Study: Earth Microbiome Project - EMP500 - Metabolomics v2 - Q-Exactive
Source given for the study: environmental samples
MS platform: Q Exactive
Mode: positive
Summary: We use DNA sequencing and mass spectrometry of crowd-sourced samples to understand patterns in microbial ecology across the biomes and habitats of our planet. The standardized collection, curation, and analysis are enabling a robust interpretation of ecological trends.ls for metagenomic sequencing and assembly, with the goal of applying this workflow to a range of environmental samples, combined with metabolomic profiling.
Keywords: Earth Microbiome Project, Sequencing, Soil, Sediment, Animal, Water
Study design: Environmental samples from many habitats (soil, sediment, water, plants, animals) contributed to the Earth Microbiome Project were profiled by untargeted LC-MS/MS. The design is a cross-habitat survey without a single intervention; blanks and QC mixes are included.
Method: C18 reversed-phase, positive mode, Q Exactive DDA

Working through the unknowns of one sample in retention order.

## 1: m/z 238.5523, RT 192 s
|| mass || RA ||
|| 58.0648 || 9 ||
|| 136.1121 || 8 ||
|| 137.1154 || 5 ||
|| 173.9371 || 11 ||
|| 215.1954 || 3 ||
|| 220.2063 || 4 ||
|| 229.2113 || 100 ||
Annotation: Unknown.

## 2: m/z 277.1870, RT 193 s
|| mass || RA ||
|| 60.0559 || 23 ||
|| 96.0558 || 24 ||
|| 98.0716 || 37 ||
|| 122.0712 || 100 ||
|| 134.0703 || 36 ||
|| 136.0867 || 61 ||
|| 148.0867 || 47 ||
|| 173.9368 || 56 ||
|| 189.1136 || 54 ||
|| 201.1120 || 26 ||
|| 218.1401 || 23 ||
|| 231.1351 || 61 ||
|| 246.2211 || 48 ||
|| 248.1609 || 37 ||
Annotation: Fragments with one fitting formula: 98.0716 C4H8N3+.

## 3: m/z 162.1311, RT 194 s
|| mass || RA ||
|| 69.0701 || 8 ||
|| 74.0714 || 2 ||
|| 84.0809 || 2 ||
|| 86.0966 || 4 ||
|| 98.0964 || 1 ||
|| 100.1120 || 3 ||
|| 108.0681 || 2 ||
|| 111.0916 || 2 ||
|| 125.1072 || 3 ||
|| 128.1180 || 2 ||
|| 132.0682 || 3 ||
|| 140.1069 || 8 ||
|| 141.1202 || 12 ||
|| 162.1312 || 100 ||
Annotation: Fragments with one fitting formula: 100.1120 C6H14N+, 86.0966 C5H12N+. Possible markers: 86.0966 (leucine or isoleucine immonium).
